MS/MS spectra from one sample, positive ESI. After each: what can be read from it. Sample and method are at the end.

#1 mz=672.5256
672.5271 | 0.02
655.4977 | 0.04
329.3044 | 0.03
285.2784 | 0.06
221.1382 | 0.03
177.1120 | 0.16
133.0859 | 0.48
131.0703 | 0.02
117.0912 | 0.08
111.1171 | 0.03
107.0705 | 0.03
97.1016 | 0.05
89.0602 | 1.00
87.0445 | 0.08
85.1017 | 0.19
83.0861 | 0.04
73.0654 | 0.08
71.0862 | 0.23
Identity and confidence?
[M+NH4]+ of C34H70O11; a weak lead is CCCCCCCCCCCCCCOCCOCCOCCOCCOCCOCCOCCOCCOCCOCCO or something close to it. Likely class: Organooxygen compounds. (p = 0.58). Observed at 14.2 min.
Ranked candidates for C34H70O11 [M+NH4]+: CCCCCCCCCCCCCCOCCOCCOCCOCCOCCOCCOCCOCCOCCOCCO, p=0.58; none of these, p=0.42
Assigned peaks: 71.0862 = C5H11+; 73.0654 = C4H9O+; 83.0861 = C6H11+; 85.1017 = C6H13+; 87.0445 = C4H7O2+; 89.0602 = C4H9O2+; 97.1016 = C7H13+; 117.0912 = C6H13O2+; 133.0859 = C6H13O3+; 177.1120 = C8H17O4+; 285.2784 = C18H37O2+; 672.5271 = precursor

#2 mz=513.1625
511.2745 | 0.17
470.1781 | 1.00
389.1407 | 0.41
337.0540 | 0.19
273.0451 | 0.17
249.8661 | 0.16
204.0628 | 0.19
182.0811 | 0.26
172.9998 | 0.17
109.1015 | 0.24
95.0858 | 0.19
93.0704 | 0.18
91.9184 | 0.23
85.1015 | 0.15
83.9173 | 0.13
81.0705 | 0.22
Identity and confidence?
Ion formula probably C27H26N2NaO7+. This ion alone may not settle the call. Observed at 14.2 min.

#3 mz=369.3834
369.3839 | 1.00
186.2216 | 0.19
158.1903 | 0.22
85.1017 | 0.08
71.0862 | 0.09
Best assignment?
Likely 1-decyl-3-dodecylurea, CCCCCCCCCCCCNC(=O)NCCCCCCCCCC or a close isomer (C23H48N2O, [M+H]+). (p = 0.73). Observed at 14.2 min.
Ranked candidates for C23H48N2O [M+H]+: 1-decyl-3-dodecylurea, CCCCCCCCCCCCNC(=O)NCCCCCCCCCC, p=0.73; none of these, p=0.27
Assigned peaks: 71.0862 = C5H11+; 85.1017 = C6H13+; 158.1903 = C10H24N+; 186.2216 = C12H28N+ (C11H21NO lost); 369.3839 = precursor

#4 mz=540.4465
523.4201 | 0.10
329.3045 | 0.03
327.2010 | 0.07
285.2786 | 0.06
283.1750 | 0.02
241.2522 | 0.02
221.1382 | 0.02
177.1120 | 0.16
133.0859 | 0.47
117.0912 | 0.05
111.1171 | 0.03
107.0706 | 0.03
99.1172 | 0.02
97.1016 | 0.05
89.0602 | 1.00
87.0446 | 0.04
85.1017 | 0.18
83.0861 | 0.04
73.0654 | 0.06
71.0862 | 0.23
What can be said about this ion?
[M+NH4]+ of C28H58O8; a weak lead is CCCCCCCCCCCCCCOCCOCCOCCOCCOCCOCCOCCO or something close to it. (p = 0.53). Observed at 14.2 min.
Ranked candidates for C28H58O8 [M+NH4]+: CCCCCCCCCCCCCCOCCOCCOCCOCCOCCOCCOCCO, p=0.53; none of these, p=0.47
Assigned peaks: 71.0862 = C5H11+; 73.0654 = C4H9O+; 83.0861 = C6H11+; 85.1017 = C6H13+; 97.1016 = C7H13+; 117.0912 = C6H13O2+; 285.2786 = C18H37O2+; 327.2010 = C14H31O8+; 523.4201 = C28H59O8+ (NH3 lost)

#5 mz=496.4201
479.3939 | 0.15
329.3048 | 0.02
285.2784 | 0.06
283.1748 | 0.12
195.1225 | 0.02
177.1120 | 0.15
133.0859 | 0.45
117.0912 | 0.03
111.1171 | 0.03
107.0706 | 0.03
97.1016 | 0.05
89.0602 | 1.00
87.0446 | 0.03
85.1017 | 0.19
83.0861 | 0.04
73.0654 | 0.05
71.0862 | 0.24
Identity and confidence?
[M+NH4]+ of C26H54O7; a weak lead is 3,6,9,12,15,18-Hexaoxadotriacontan-1-ol, CCCCCCCCCCCCCCOCCOCCOCCOCCOCCOCCO or something close to it. Likely class: Organooxygen compounds. (p = 0.57). Observed at 14.3 min.
Ranked candidates for C26H54O7 [M+NH4]+: 3,6,9,12,15,18-Hexaoxadotriacontan-1-ol, CCCCCCCCCCCCCCOCCOCCOCCOCCOCCOCCO, p=0.57; none of these, p=0.43
Assigned peaks: 71.0862 = C5H11+; 73.0654 = C4H9O+; 85.1017 = C6H13+; 97.1016 = C7H13+; 283.1748 = C12H27O7+; 479.3939 = C26H55O7+ (NH3 lost)

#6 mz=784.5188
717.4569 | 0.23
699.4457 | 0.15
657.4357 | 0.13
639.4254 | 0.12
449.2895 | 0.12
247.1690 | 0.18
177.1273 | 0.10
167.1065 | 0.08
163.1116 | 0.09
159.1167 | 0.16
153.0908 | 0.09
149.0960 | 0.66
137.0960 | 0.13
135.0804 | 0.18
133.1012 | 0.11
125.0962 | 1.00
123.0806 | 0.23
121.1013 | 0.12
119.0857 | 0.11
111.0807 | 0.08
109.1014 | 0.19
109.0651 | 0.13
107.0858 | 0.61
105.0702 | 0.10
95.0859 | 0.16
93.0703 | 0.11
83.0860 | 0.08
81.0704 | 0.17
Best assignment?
[M+NH4]+ of C42H70O12; a weak lead is COC1CC(CC2CCC(C)C(C(C)C(=O)O)O2)OC2(OC(C)(C3CCC(C)(C4OC(C5OC(O)(COC(C)=O)C(C)CC5C)CC4C)O3)CC2C)C1C or something close to it. (p = 0.52). Observed at 14.3 min.
Ranked candidates for C42H70O12 [M+NH4]+: COC1CC(CC2CCC(C)C(C(C)C(=O)O)O2)OC2(OC(C)(C3CCC(C)(C4OC(C5OC(O)(COC(C)=O)C(C)CC5C)CC4C)O3)CC2C)C1C, p=0.39; none of these, p=0.61
Assigned peaks: 81.0704 = C6H9+; 83.0860 = C6H11+; 93.0703 = C7H9+; 95.0859 = C7H11+; 105.0702 = C8H9+; 107.0858 = C8H11+; 109.0651 = C7H9O+; 109.1014 = C8H13+; 111.0807 = C7H11O+; 119.0857 = C9H11+; 121.1013 = C9H13+; 123.0806 = C8H11O+; 125.0962 = C8H13O+; 133.1012 = C10H13+; 135.0804 = C9H11O+; 137.0960 = C9H13O+; 149.0960 = C10H13O+; 153.0908 = C9H13O2+; 159.1167 = C12H15+; 163.1116 = C11H15O+; 167.1065 = C10H15O2+; 177.1273 = C12H17O+; 247.1690 = C16H23O2+; 449.2895 = C26H41O6+; 639.4254 = C39H59O7+ (C3H15NO5 lost); 657.4357 = C39H61O8+ (C3H13NO4 lost); 699.4457 = C41H63O9+ (CH11NO3 lost); 717.4569 = C41H65O10+ (CH9NO2 lost)

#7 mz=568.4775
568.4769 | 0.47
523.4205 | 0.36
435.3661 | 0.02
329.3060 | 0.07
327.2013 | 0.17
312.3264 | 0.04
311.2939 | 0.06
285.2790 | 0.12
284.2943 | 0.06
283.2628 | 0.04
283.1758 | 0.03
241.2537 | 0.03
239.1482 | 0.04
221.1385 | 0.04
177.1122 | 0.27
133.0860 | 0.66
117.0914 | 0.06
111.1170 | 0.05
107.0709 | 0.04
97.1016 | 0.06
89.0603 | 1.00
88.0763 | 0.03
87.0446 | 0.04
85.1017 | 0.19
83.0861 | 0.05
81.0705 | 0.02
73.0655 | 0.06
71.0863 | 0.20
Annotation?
[M+NH4]+ of C30H62O8; a weak lead is CCCCCCCCCCCCCCCCOCCOCCOCCOCCOCCOCCOCCO or something close to it. Likely class: Organooxygen compounds. A better scan would help confirm this. (p = 0.62). Observed at 14.3 min.
Ranked candidates for C30H62O8 [M+NH4]+: CCCCCCCCCCCCCCCCOCCOCCOCCOCCOCCOCCOCCO, p=0.62; none of these, p=0.38
Assigned peaks: 71.0863 = C5H11+; 73.0655 = C4H9O+; 83.0861 = C6H11+; 85.1017 = C6H13+; 87.0446 = C4H7O2+; 97.1016 = C7H13+; 111.1170 = C8H15+; 117.0914 = C6H13O2+; 283.2628 = C18H35O2+; 284.2943 = C18H38NO+; 285.2790 = C18H37O2+; 311.2939 = C20H39O2+; 312.3264 = C20H42NO+; 327.2013 = C14H31O8+; 523.4205 = C28H59O8+ (C2H7N lost); 568.4769 = precursor

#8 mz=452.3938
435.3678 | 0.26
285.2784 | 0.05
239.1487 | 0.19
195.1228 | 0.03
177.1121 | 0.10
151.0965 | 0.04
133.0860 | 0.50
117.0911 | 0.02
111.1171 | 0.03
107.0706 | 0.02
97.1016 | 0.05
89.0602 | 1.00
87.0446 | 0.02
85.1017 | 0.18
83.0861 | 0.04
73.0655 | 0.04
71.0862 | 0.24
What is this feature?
Likely CCCCCCCCCCCCCCOCCOCCOCCOCCOCCO or a close isomer (C24H50O6, [M+NH4]+). (p = 0.72). Observed at 14.3 min.
Ranked candidates for C24H50O6 [M+NH4]+: CCCCCCCCCCCCCCOCCOCCOCCOCCOCCO, p=0.72; none of these, p=0.28
Assigned peaks: 71.0862 = C5H11+; 85.1017 = C6H13+; 97.1016 = C7H13+; 239.1487 = C10H23O6+; 435.3678 = C24H51O6+ (NH3 lost)

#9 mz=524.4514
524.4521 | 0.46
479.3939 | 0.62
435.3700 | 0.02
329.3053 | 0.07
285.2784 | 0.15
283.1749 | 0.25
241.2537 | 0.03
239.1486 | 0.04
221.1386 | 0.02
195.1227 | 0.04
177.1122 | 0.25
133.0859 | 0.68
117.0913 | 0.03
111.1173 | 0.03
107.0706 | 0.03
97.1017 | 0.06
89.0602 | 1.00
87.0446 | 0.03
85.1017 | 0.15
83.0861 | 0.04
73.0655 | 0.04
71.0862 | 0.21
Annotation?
C28H62NO7+; most likely C28H58O7 as [M+NH4]+. No structure assigned. (p = 0.85). Observed at 14.3 min.
Ranked candidates for C28H58O7 [M+NH4]+: CCCCCCCCCCCCCCCCOCCOCCOCCOCCOCCOCCO, p=0.50; none of these, p=0.50
Assigned peaks: 71.0862 = C5H11+; 73.0655 = C4H9O+; 85.1017 = C6H13+; 97.1017 = C7H13+; 239.1486 = C10H23O6+; 283.1749 = C12H27O7+; 285.2784 = C18H37O2+; 479.3939 = C26H55O7+ (C2H7N lost); 524.4521 = precursor

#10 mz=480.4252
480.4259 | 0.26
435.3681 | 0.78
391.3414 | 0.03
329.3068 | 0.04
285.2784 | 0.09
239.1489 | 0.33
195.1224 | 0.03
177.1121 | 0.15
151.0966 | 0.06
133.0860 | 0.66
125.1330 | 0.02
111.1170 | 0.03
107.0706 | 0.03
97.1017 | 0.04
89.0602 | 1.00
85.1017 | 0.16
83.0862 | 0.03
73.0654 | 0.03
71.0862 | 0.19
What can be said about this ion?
[M+NH4]+ of C26H54O6; a weak lead is 2-[2-[2-[2-(2-hexadecoxyethoxy)ethoxy]ethoxy]ethoxy]ethanol, CCCCCCCCCCCCCCCCOCCOCCOCCOCCOCCO or something close to it. (p = 0.56). Observed at 14.3 min.
Ranked candidates for C26H54O6 [M+NH4]+: 2-[2-[2-[2-(2-hexadecoxyethoxy)ethoxy]ethoxy]ethoxy]ethanol, CCCCCCCCCCCCCCCCOCCOCCOCCOCCOCCO, p=0.56; none of these, p=0.44
Assigned peaks: 71.0862 = C5H11+; 85.1017 = C6H13+; 97.1017 = C7H13+; 151.0966 = C6H15O4+; 239.1489 = C10H23O6+; 435.3681 = C24H51O6+ (C2H7N lost); 480.4259 = precursor

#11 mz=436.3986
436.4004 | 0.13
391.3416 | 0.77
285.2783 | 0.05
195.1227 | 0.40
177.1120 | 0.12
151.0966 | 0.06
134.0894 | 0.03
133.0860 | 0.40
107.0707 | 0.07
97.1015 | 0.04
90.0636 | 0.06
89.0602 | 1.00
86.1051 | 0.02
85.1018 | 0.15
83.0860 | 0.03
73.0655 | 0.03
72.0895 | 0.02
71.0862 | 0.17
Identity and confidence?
[M+NH4]+ of C24H50O5; a weak lead is 2-[2-[2-(2-hexadecoxyethoxy)ethoxy]ethoxy]ethanol, CCCCCCCCCCCCCCCCOCCOCCOCCOCCO or something close to it. (p = 0.59). Observed at 14.3 min.
Ranked candidates for C24H50O5 [M+NH4]+: 2-[2-[2-(2-hexadecoxyethoxy)ethoxy]ethoxy]ethanol, CCCCCCCCCCCCCCCCOCCOCCOCCOCCO, p=0.59; none of these, p=0.41
Assigned peaks: 71.0862 = C5H11+; 85.1018 = C6H13+; 107.0707 = C4H11O3+; 151.0966 = C6H15O4+; 195.1227 = C8H19O5+; 391.3416 = C22H47O5+ (C2H7N lost); 436.4004 = precursor

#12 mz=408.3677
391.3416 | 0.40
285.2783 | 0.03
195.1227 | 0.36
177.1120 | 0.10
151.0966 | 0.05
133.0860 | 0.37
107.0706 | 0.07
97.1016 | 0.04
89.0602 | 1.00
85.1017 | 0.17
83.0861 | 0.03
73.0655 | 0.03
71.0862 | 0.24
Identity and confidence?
[M+NH4]+ of C22H46O5; a weak lead is 2-[2-[2-(2-tetradecoxyethoxy)ethoxy]ethoxy]ethanol, CCCCCCCCCCCCCCOCCOCCOCCOCCO or something close to it. (p = 0.69). Observed at 14.4 min.
Ranked candidates for C22H46O5 [M+NH4]+: 2-[2-[2-(2-tetradecoxyethoxy)ethoxy]ethoxy]ethanol, CCCCCCCCCCCCCCOCCOCCOCCOCCO, p=0.69; none of these, p=0.31
Assigned peaks: 71.0862 = C5H11+; 85.1017 = C6H13+; 97.1016 = C7H13+; 107.0706 = C4H11O3+; 151.0966 = C6H15O4+; 195.1227 = C8H19O5+; 391.3416 = C22H47O5+ (NH3 lost)

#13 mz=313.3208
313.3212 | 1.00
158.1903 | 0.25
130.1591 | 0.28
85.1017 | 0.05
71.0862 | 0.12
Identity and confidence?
[M+H]+ of C19H40N2O; a weak lead is 1-decyl-3-octylurea, CCCCCCCCCCNC(=O)NCCCCCCCC or something close to it. Likely class: Organic carbonic acids and derivatives. (p = 0.51). Observed at 14.4 min.
Ranked candidates for C19H40N2O [M+H]+: 1-decyl-3-octylurea, CCCCCCCCCCNC(=O)NCCCCCCCC, p=0.51; none of these, p=0.49
Assigned peaks: 71.0862 = C5H11+; 85.1017 = C6H13+; 130.1591 = C8H20N+ (C11H21NO lost); 158.1903 = C10H24N+ (C9H17NO lost); 313.3212 = precursor

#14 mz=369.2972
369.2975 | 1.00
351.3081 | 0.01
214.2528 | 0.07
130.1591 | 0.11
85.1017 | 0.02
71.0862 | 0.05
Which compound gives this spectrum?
Ion formula C20H42NaO4+; adduct and structure open. This ion alone may not settle the call. Observed at 14.4 min.

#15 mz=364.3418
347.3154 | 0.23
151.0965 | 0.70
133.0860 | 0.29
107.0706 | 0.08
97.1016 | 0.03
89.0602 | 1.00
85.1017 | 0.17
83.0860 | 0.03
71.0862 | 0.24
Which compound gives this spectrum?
[M+NH4]+ of C20H42O4; a weak lead is 2-[2-(2-tetradecoxyethoxy)ethoxy]ethanol, CCCCCCCCCCCCCCOCCOCCOCCO or something close to it. (p = 0.61). Observed at 14.4 min.
Ranked candidates for C20H42O4 [M+NH4]+: 2-[2-(2-tetradecoxyethoxy)ethoxy]ethanol, CCCCCCCCCCCCCCOCCOCCOCCO, p=0.61; none of these, p=0.39
Assigned peaks: 71.0862 = C5H11+; 85.1017 = C6H13+; 107.0706 = C4H11O3+; 151.0965 = C6H15O4+; 347.3154 = C20H43O4+ (NH3 lost)

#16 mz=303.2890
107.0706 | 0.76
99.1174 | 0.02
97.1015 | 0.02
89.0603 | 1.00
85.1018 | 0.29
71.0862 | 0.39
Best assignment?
[M+H]+ of C18H38O3; a weak lead is 2-(2-tetradecoxyethoxy)ethanol, CCCCCCCCCCCCCCOCCOCCO or something close to it. Likely class: Organooxygen compounds. (p = 0.56). Observed at 14.4 min.
Ranked candidates for C18H38O3 [M+H]+: 2-(2-tetradecoxyethoxy)ethanol, CCCCCCCCCCCCCCOCCOCCO, p=0.56; none of these, p=0.44
Assigned peaks: 71.0862 = C5H11+; 85.1018 = C6H13+; 107.0706 = C4H11O3+ (C14H28 lost)

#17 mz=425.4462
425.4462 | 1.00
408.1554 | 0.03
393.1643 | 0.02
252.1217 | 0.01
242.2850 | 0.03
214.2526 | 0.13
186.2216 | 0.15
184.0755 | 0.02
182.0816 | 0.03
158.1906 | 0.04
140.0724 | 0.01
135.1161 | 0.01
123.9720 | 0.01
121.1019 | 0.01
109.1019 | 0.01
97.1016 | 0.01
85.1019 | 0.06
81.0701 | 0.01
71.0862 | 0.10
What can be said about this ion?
[M+H]+ of C27H56N2O; a weak lead is 1-dodecyl-3-tetradecylurea, CCCCCCCCCCCCCCNC(=O)NCCCCCCCCCCCC or something close to it. (p = 0.69). Observed at 14.5 min.
Ranked candidates for C27H56N2O [M+H]+: 1-dodecyl-3-tetradecylurea, CCCCCCCCCCCCCCNC(=O)NCCCCCCCCCCCC, p=0.69; none of these, p=0.31
Assigned peaks: 71.0862 = C5H11+; 81.0701 = C6H9+; 85.1019 = C6H13+; 97.1016 = C7H13+; 109.1019 = C8H13+; 121.1019 = C9H13+; 135.1161 = C10H15+; 158.1906 = C10H24N+; 186.2216 = C12H28N+; 214.2526 = C14H32N+; 242.2850 = C16H36N+ (C11H21NO lost); 425.4462 = precursor

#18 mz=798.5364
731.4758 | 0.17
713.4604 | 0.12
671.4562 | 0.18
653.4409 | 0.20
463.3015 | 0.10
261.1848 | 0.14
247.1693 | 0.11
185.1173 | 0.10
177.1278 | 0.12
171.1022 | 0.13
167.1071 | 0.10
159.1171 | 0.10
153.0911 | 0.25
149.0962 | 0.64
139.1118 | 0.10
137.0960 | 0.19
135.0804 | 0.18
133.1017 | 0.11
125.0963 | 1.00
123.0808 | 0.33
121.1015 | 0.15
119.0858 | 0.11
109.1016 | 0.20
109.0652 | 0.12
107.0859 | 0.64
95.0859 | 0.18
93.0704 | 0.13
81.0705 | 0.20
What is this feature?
[M+NH4]+ of C43H72O12; a weak lead is CCC(=O)OC1(CO)OC(C2CC(C)C(C3(C)CCC(C4(C)CC(C)C5(OC(CC6CCC(C)C(C(C)C(=O)O)O6)CC(OC)C5C)O4)O3)O2)C(C)CC1C or something close to it. (p = 0.51). Observed at 14.5 min.
Assigned peaks: 81.0705 = C6H9+; 93.0704 = C7H9+; 95.0859 = C7H11+; 107.0859 = C8H11+; 109.0652 = C7H9O+; 109.1016 = C8H13+; 119.0858 = C9H11+; 121.1015 = C9H13+; 123.0808 = C8H11O+; 125.0963 = C8H13O+; 133.1017 = C10H13+; 135.0804 = C9H11O+; 137.0960 = C9H13O+; 139.1118 = C9H15O+; 149.0962 = C10H13O+; 153.0911 = C9H13O2+; 159.1171 = C12H15+; 167.1071 = C10H15O2+; 171.1022 = C9H15O3+; 177.1278 = C12H17O+; 185.1173 = C10H17O3+; 247.1693 = C16H23O2+; 261.1848 = C17H25O2+; 653.4409 = C40H61O7+ (C3H15NO5 lost); 731.4758 = C42H67O10+ (CH9NO2 lost)

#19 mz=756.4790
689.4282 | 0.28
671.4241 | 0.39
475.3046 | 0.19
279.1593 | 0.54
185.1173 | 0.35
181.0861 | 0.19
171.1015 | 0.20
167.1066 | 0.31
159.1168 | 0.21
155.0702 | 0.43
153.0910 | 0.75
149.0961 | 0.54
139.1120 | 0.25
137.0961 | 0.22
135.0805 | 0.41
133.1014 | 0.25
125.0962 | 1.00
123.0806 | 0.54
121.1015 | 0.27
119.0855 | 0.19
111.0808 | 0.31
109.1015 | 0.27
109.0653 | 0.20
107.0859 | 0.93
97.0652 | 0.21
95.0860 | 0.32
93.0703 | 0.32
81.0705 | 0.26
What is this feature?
Fragments with one fitting formula: 171.1015 C9H15O3+, 159.1168 C12H15+, 155.0702 C8H11O3+, 149.0961 C10H13O+, 139.1120 C9H15O+, 137.0961 C9H13O+, 135.0805 C9H11O+, 133.1014 C10H13+, 125.0962 C8H13O+, 123.0806 C8H11O+, 121.1015 C9H13+, 119.0855 C9H11+, 111.0808 C7H11O+, 109.1015 C8H13+, 109.0653 C7H9O+, 107.0859 C8H11+, 97.0652 C6H9O+, 95.0860 C7H11+, 93.0703 C7H9+, 81.0705 C6H9+. Formula candidates: C40H71NO10P+ (score 0.25, explains 95%). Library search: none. Observed at 14.5 min.

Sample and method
Mass spectrometer: Q Exactive
Extract: methanol
Run type: medium control
Medium: YMS
Data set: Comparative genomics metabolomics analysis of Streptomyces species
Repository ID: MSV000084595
